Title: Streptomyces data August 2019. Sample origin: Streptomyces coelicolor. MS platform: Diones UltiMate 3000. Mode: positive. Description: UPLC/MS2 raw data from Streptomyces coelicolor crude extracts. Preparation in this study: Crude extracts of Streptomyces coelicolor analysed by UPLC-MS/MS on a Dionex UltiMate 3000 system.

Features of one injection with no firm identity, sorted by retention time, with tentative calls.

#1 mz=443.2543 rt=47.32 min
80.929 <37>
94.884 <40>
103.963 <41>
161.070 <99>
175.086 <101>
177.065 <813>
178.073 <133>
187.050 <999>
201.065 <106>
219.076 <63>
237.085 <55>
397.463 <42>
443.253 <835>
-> Formula candidates: C25H35N2O5+ (score 0.35, explains 82%).

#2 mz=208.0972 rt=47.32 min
78.070 <13>
84.960 <33>
120.081 <999> <C8H10N+ loss of C3H4O3>
162.091 <116> <C10H12NO+ loss of CH2O2>
166.086 <333> <C9H12NO2+ loss of C2H2O>
189.987 <20>
-> Tentatively N-acetylphenylalanine, CC(=O)NC(Cc1ccccc1)C(=O)O (C11H13NO3, [M+H]+). Likely class: Carboxylic acids and derivatives. Estimated probability 0.61.
Structure candidates for C11H13NO3 [M+H]+, most likely first: N-acetylphenylalanine, CC(=O)NC(Cc1ccccc1)C(=O)O, p=0.61; not listed, p=0.39

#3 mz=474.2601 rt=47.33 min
87.048 <35>
88.016 <35>
134.882 <35>
192.065 <46> <C10H10NO3+>
293.339 <42>
318.866 <38>
345.693 <37>
357.216 <137> <C21H29N2O3+ loss of C4H7NO3>
375.227 <229> <C21H31N2O4+ loss of C4H5NO2>
418.029 <36>
429.233 <49>
439.222 <377> <C25H31N2O5+ loss of H2O + NH3>
442.233 <39>
457.232 <999> <C25H33N2O6+ loss of NH3>
474.257 <63> <precursor>
-> Best ion formula, uncertain: C25H36N3O6+. Estimated probability 0.64.

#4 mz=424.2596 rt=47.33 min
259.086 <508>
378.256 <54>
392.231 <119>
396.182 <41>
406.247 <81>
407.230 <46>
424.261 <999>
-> Best ion formula, uncertain: C25H34N3O3+. This ion alone may not settle the call.

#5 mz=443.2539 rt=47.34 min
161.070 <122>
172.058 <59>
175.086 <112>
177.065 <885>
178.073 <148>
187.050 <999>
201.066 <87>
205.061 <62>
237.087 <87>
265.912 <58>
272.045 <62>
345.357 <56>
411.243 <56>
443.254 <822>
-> Formula candidates: C25H35N2O5+ (score 0.42, explains 76%).

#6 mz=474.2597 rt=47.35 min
77.056 <32>
192.063 <40>
257.244 <30>
357.215 <144> <C21H29N2O3+ loss of C4H7NO3>
375.227 <202> <C21H31N2O4+ loss of C4H5NO2>
411.225 <64> <C24H31N2O4+ loss of CH5NO2>
421.209 <59> <C25H29N2O4+ loss of 2 H2O + NH3>
439.222 <414> <C25H31N2O5+ loss of H2O + NH3>
457.232 <999> <C25H33N2O6+ loss of NH3>
474.257 <58> <precursor>
-> Best ion formula, uncertain: C25H36N3O6+. Estimated probability 0.64.

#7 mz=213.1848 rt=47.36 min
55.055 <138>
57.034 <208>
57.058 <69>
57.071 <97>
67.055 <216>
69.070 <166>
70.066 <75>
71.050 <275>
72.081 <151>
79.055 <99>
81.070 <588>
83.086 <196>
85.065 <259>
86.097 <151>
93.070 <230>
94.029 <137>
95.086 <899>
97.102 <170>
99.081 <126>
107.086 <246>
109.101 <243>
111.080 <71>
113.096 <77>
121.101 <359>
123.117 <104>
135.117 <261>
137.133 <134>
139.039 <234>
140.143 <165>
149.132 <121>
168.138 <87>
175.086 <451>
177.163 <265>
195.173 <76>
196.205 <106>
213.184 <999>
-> Neutral losses: 2 H2O to 177.163. Fragments with one fitting formula: 140.143 C9H18N+, 137.133 C10H17+, 123.117 C9H15+, 113.096 C7H13O+, 109.101 C8H13+, 99.081 C6H11O+, 97.102 C7H13+, 95.086 C7H11+, 85.065 C5H9O+, 83.086 C6H11+, 81.070 C6H9+, 71.050 C4H7O+, 69.070 C5H9+, 67.055 C5H7+, 57.071 C4H9+, 57.034 C3H5O+, 55.055 C4H7+.

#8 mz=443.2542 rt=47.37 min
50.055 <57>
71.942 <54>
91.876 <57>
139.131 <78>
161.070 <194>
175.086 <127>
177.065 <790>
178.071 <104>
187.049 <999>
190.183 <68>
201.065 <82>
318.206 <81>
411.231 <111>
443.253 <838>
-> Formula candidates: C25H35N2O5+ (score 0.40, explains 69%).

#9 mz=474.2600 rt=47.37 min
63.927 <29>
69.968 <31>
132.998 <39>
192.066 <59> <C10H10NO3+>
357.215 <92> <C21H29N2O3+ loss of C4H7NO3>
375.226 <158> <C21H31N2O4+ loss of C4H5NO2>
421.210 <63> <C25H29N2O4+ loss of 2 H2O + NH3>
439.221 <288> <C25H31N2O5+ loss of H2O + NH3>
457.232 <999> <C25H33N2O6+ loss of NH3>
-> Best ion formula, uncertain: C25H36N3O6+. Estimated probability 0.64.

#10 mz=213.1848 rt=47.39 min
55.055 <119>
57.035 <166>
57.058 <71>
57.071 <109>
67.055 <168>
69.071 <184>
70.066 <64>
71.050 <189>
72.082 <214>
79.055 <76> <C6H7+ loss of C7H18O2>
81.070 <571> <C6H9+ loss of C7H16O2>
83.086 <135> <C6H11+ loss of C7H14O2>
85.065 <209> <C5H9O+ loss of C8H16O>
86.097 <64>
93.070 <142> <C7H9+ loss of C6H16O2>
94.029 <90>
95.086 <732> <C7H11+ loss of C6H14O2>
97.102 <110> <C7H13+ loss of C6H12O2>
99.081 <117> <C6H11O+ loss of C7H14O>
107.086 <281> <C8H11+ loss of C5H14O2>
109.101 <308> <C8H13+ loss of C5H12O2>
113.096 <115> <C7H13O+ loss of C6H12O>
121.101 <323>
135.117 <334> <C10H15+ loss of C3H10O2>
137.132 <124> <C10H17+ loss of C3H8O2>
139.039 <184>
140.143 <87>
153.127 <65> <C10H17O+ loss of C3H8O>
168.139 <103>
175.086 <330>
177.089 <66>
177.164 <285> <C13H21+ loss of 2 H2O>
185.165 <80>
195.102 <87>
201.766 <73>
213.184 <999> <precursor>
-> C13H25O2+; most likely C13H24O2 as [M+H]+. No structure assigned. Estimated probability 0.89.

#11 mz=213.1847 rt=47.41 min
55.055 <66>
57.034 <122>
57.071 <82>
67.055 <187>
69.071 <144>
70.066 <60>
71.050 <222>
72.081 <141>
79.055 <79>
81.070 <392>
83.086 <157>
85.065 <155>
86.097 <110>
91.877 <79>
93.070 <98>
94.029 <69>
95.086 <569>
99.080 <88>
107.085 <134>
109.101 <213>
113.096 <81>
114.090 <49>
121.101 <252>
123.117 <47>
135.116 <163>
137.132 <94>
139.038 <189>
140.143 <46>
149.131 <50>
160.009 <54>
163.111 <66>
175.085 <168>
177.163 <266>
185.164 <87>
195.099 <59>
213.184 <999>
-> Neutral losses: 2 H2O to 177.163. Fragments with one fitting formula: 140.143 C9H18N+, 137.132 C10H17+, 123.117 C9H15+, 109.101 C8H13+, 95.086 C7H11+, 85.065 C5H9O+, 83.086 C6H11+, 81.070 C6H9+, 71.050 C4H7O+, 69.071 C5H9+, 67.055 C5H7+, 57.071 C4H9+, 57.034 C3H5O+, 55.055 C4H7+.

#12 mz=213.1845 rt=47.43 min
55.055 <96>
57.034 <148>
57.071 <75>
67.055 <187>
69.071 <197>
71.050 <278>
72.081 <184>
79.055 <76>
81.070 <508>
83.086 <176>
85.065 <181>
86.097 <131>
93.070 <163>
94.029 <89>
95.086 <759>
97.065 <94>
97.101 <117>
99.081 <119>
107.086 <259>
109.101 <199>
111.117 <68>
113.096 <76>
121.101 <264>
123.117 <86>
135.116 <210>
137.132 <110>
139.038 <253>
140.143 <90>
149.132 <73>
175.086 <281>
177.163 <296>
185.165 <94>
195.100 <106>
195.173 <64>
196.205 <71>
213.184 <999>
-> Neutral losses: 2 H2O to 177.163. Fragments with one fitting formula: 140.143 C9H18N+, 137.132 C10H17+, 123.117 C9H15+, 111.117 C8H15+, 109.101 C8H13+, 99.081 C6H11O+, 97.101 C7H13+, 97.065 C6H9O+, 95.086 C7H11+, 85.065 C5H9O+, 83.086 C6H11+, 81.070 C6H9+, 71.050 C4H7O+, 69.071 C5H9+, 67.055 C5H7+, 57.071 C4H9+, 57.034 C3H5O+, 55.055 C4H7+.

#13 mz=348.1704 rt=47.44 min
69.071 <309> <C5H9+>
69.892 <54>
224.094 <72>
235.134 <275> <C17H17N+•>
236.143 <215> <C17H18N+ loss of C4H4N2O2>
252.113 <64> <C15H14N3O+ loss of C6H8O>
262.120 <155> <C18H16NO+ loss of C3H6N2O>
263.080 <145> <C16H11N2O2+ loss of C5H11N>
263.130 <165> <C18H17NO+•>
264.112 <302> <C16H14N3O+ loss of C5H8O>
279.149 <360> <C18H19N2O+ loss of C3H3NO>
280.156 <223> <C18H20N2O+•>
293.163 <124> <C19H21N2O+ loss of C2HNO>
303.148 <999> <C20H19N2O+ loss of CH3NO>
318.159 <107> <C20H20N3O+ loss of CH2O>
320.174 <660> <C20H22N3O+ loss of CO>
331.142 <363> <C21H19N2O2+ loss of NH3>
-> C21H22N3O2+; most likely C21H21N3O2 as [M+H]+. No structure assigned. Estimated probability 0.77.

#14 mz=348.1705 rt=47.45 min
59.024 <47>
69.071 <311> <C5H9+>
79.979 <40>
87.918 <44>
167.073 <80>
224.094 <83>
235.135 <269> <C17H17N+•>
236.142 <155> <C17H18N+ loss of C4H4N2O2>
237.762 <45>
239.115 <61>
248.141 <73> <C18H18N+ loss of C3H4N2O2>
262.121 <95> <C18H16NO+ loss of C3H6N2O>
263.080 <111> <C16H11N2O2+ loss of C5H11N>
263.129 <113> <C18H17NO+•>
264.111 <270> <C16H14N3O+ loss of C5H8O>
275.153 <71> <C19H19N2+ loss of C2H3NO2>
279.149 <332> <C18H19N2O+ loss of C3H3NO>
280.156 <302> <C18H20N2O+•>
293.163 <135> <C19H21N2O+ loss of C2HNO>
303.113 <61> <C19H15N2O2+ loss of C2H7N>
303.148 <999> <C20H19N2O+ loss of CH3NO>
318.161 <67> <C20H20N3O+ loss of CH2O>
320.175 <521> <C20H22N3O+ loss of CO>
331.143 <257> <C21H19N2O2+ loss of NH3>
-> C21H22N3O2+; most likely C21H21N3O2 as [M+H]+. No structure assigned. Estimated probability 0.77.

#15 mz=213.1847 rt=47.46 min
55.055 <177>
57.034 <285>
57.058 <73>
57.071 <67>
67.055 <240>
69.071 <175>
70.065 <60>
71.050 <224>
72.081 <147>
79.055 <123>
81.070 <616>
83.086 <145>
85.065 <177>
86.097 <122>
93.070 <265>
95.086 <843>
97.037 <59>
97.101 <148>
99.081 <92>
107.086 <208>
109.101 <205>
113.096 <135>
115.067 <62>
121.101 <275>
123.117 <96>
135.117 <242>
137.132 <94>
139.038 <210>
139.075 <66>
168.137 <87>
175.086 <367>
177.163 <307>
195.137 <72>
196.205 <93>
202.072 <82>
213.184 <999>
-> Neutral losses: 2 H2O to 177.163. Fragments with one fitting formula: 137.132 C10H17+, 123.117 C9H15+, 113.096 C7H13O+, 109.101 C8H13+, 99.081 C6H11O+, 97.101 C7H13+, 95.086 C7H11+, 85.065 C5H9O+, 83.086 C6H11+, 81.070 C6H9+, 71.050 C4H7O+, 69.071 C5H9+, 67.055 C5H7+, 57.071 C4H9+, 57.034 C3H5O+, 55.055 C4H7+.

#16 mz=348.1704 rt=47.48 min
69.071 <430> <C5H9+>
86.925 <49>
87.065 <44>
101.078 <51>
211.055 <45>
224.094 <122> <C14H12N2O+•>
225.101 <94> <C14H13N2O+ loss of C7H9NO>
235.134 <366> <C17H17N+•>
236.143 <142> <C17H18N+ loss of C4H4N2O2>
248.141 <52> <C18H18N+ loss of C3H4N2O2>
252.112 <66> <C15H14N3O+ loss of C6H8O>
262.122 <196> <C18H16NO+ loss of C3H6N2O>
263.081 <152> <C16H11N2O2+ loss of C5H11N>
263.129 <158> <C18H17NO+•>
264.112 <386> <C16H14N3O+ loss of C5H8O>
278.140 <60>
279.148 <341> <C18H19N2O+ loss of C3H3NO>
280.157 <289> <C18H20N2O+•>
293.164 <93> <C19H21N2O+ loss of C2HNO>
303.148 <999> <C20H19N2O+ loss of CH3NO>
318.158 <126> <C20H20N3O+ loss of CH2O>
320.175 <525> <C20H22N3O+ loss of CO>
331.143 <246> <C21H19N2O2+ loss of NH3>
-> C21H22N3O2+; most likely C21H21N3O2 as [M+H]+. No structure assigned. Estimated probability 0.77.
